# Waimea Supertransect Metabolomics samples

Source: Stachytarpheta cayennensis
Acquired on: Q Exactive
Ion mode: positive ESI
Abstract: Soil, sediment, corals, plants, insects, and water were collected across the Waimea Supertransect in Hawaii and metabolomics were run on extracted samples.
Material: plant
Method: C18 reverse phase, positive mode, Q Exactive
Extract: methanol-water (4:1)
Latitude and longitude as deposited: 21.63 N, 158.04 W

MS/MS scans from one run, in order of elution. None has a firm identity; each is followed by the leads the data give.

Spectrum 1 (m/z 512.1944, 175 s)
strong (>30%): 199.1116 [C14H15O+] 229.1220 [C15H17O2+]
medium (5-30%): 122.0271 [C3H8NO2S+] 201.1279 [C14H17O+] 211.1115 [C15H15O+] 247.1330 [C15H19O3+] 263.0532 [C17H11OS+] 350.1417 [C18H24NO4S+] 471.2198
Assignment: Tentative composition C24H34NO9S+.

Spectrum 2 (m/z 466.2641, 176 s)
strong (>30%): 97.0287 [C5H5O2+] 173.1323 [C13H17+] 175.1480 [C13H19+] 177.1637 [C13H21+]
medium (5-30%): 81.0703 [C6H9+] 85.0289 [C4H5O2+] 91.0547 [C7H7+] 95.0860 [C7H11+] 105.0700 [C8H9+] 107.0856 [C8H11+] 115.0392 [C5H7O3+] 119.0856 [C9H11+] 121.1013 [C9H13+] 127.0392 [C6H7O3+] 133.1011 [C10H13+] 145.0497 [C6H9O4+] 145.1012 [C11H13+] 147.1169 [C11H15+] 159.1171 [C12H15+] 161.0442 [C6H9O5+] 171.1166 [C13H15+] 181.0499 [C9H9O4+] 193.1585 [C13H21O+] 201.1633 [C15H21+] 333.1691 [C19H25O5+] 369.1898
weak (<5%): 93.0705 [C7H9+] 219.1741 [C15H23O+]
Assignment: Tentative composition C21H40NO10+.

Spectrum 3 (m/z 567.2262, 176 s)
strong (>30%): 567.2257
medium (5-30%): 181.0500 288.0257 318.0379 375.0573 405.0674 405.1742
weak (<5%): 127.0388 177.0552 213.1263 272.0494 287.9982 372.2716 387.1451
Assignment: The ion is C22H40NaO15+. Another ion of the same compound would help confirm this.

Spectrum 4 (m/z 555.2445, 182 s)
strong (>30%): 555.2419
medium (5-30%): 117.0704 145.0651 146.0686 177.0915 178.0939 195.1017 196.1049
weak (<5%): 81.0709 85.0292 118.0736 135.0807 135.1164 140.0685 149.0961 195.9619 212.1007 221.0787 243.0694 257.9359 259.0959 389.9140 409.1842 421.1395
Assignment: Small ions: 149.0961 C10H13O+, 135.0807 C9H11O+, 117.0704 C9H9+. No formula scored well. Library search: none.

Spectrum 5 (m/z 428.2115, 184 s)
strong (>30%): 85.0289 [C4H5O2+] 97.0288 [C5H5O2+]
medium (5-30%): 115.0392 [C5H7O3+] 127.0391 [C6H7O3+] 145.0495 [C6H9O4+] 161.0444 [C6H9O5+]
Assignment: Tentative composition C17H34NO11+.

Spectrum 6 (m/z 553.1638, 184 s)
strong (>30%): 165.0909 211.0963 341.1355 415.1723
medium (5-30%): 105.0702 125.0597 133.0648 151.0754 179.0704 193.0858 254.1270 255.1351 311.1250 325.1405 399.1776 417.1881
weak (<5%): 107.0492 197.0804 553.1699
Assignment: Small ions: 125.0597 C7H9O2+, 105.0702 C8H9+. Formula candidates: C19H34KN2O14+ (score 0.42, explains 100%). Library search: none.

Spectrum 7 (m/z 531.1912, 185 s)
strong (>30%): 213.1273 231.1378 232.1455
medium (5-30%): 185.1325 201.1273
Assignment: Formula candidates: C20H35O16+ (score 0.76, explains 94%); C33H27N2O5+ (score 0.23, explains 94%). The first would be C20H34O16 as [M+H]+. Assuming C20H35O16+: fragment formulas: 231.1378 C15H19O2+, 213.1273 C15H17O+, 201.1273 C14H17O+, 185.1325 C14H17+. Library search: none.

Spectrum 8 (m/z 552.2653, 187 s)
strong (>30%): 195.1015 [C11H15O3+]
medium (5-30%): 117.0699 [C9H9+] 119.0857 [C9H11+] 135.0805 [C9H11O+] 145.0648 [C10H9O+] 173.1319 [C13H17+] 175.1482 [C13H19+] 177.0909 [C11H13O2+] 177.1637 [C13H21+] 181.0494 [C9H9O4+]
weak (<5%): 149.0961 [C10H13O+] 161.1327 [C12H17+] 205.1227 [C13H17O2+]
Assignment: Likely formula C24H38O13 ([M+NH4]+, ion C24H42NO13+).

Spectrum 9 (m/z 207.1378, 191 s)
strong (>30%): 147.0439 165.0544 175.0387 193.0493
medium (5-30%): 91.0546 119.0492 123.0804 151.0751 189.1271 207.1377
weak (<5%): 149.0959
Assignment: The ion is C13H19O2+. Some main peaks are unassigned, so the spectrum may be mixed.

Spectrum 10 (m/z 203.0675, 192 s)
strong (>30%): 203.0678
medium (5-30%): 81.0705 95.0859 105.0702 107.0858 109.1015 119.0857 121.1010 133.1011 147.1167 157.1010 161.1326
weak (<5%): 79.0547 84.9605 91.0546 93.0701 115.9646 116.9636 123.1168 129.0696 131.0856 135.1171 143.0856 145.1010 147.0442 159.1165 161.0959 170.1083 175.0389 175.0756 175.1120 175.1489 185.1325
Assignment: The ion is C10H12NaO3+.

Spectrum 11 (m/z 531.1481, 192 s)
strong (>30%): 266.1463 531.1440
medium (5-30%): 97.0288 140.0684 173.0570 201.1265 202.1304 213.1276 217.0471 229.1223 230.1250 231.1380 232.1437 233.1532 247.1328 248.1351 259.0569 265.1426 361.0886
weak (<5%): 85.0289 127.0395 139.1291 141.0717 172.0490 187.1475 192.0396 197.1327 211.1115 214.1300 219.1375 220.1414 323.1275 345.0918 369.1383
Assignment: Small ions: 127.0395 C6H7O3+, 97.0288 C5H5O2+, 85.0289 C4H5O2+. No formula scored well. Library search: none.

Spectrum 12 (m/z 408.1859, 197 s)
strong (>30%): 105.0701 [C8H9+] 165.0909 [C10H13O2+] 166.0941 211.0963 [C11H15O4+] 212.0996 213.1017
medium (5-30%): 85.0290 [C4H5O2+] 97.0290 [C5H5O2+] 106.0735 107.0495 [C7H7O+] 125.0597 [C7H9O2+] 126.0628 133.0648 [C9H9O+] 134.0678 151.0753 [C9H11O2+] 152.0786 167.0965 193.0858 [C11H13O3+] 194.0893 195.0911 197.0807 [C10H13O4+] 199.0855 215.0573 215.1065
weak (<5%): 79.0548 [C6H7+] 81.0704 [C6H9+] 107.0771 230.1295
Assignment: Likely formula C17H26O10 ([M+NH4]+, ion C17H30NO10+).
Candidates for C17H26O10 [M+NH4]+, with the chance of each: COC(=O)C1COC(OC2OC(CO)C(O)C(O)C2O)C2C(CO)=CCC12, p=0.22; Mussaenoside, COC(=O)C1=COC(OC2OC(CO)C(O)C(O)C2O)C2C1CCC2(C)O, p=0.16; COC1C(C)C2COC(OC3OC(CO)C(O)C(O)C3O)C3C(=O)OC1C23, p=0.08; COC(=O)C1COC(=O)C2C(C)CC(OC3OC(CO)C(O)C(O)C3O)C12, p=0.06; something else, p=0.48

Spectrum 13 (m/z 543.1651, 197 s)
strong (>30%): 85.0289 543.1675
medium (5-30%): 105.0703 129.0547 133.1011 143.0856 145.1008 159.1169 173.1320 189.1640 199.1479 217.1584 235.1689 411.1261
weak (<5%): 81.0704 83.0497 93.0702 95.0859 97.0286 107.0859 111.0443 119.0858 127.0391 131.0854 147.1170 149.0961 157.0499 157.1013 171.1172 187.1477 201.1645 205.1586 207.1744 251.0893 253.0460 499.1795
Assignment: Small ions: 171.1172 C13H15+, 159.1169 C12H15+, 157.1013 C12H13+, 157.0499 C7H9O4+, 149.0961 C10H13O+, 147.1170 C11H15+, 145.1008 C11H13+, 143.0856 C11H11+, 133.1011 C10H13+, 131.0854 C10H11+, 129.0547 C6H9O3+, 127.0391 C6H7O3+, 119.0858 C9H11+, 111.0443 C6H7O2+, 107.0859 C8H11+, 105.0703 C8H9+, 97.0286 C5H5O2+, 95.0859 C7H11+, 93.0702 C7H9+, 85.0289 C4H5O2+, 83.0497 C5H7O+, 81.0704 C6H9+. No formula scored well. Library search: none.

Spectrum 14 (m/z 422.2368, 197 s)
strong (>30%): 107.0858 [C8H11+] 151.0753 [C9H11O2+] 161.1324 [C12H17+] 207.1378 [C13H19O2+]
medium (5-30%): 79.0548 [C6H7+] 105.0702 [C8H9+] 119.0856 [C9H11+] 165.0909 [C10H13O2+] 179.1429 [C12H19O+] 189.1272 [C13H17O+] 211.0962 [C11H15O4+] 225.1483 [C13H21O3+]
weak (<5%): 197.0804 [C10H13O4+]
Assignment: Tentative composition C19H36NO9+. Another ion of the same compound would help confirm this.

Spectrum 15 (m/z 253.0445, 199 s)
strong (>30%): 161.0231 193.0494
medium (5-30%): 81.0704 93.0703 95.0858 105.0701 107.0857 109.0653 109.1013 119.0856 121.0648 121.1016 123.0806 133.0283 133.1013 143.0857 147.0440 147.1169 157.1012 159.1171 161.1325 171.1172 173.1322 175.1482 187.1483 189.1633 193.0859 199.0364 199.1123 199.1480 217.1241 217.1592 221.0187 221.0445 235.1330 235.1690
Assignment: Mass differences fit CH4O to 221.0187. No formula scored well. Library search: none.

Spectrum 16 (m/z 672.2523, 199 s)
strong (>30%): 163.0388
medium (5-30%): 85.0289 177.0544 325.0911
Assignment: Small ions: 85.0289 C4H5O2+. Formula candidates: C27H46NO16S+ (score 0.10, explains 95%). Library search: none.
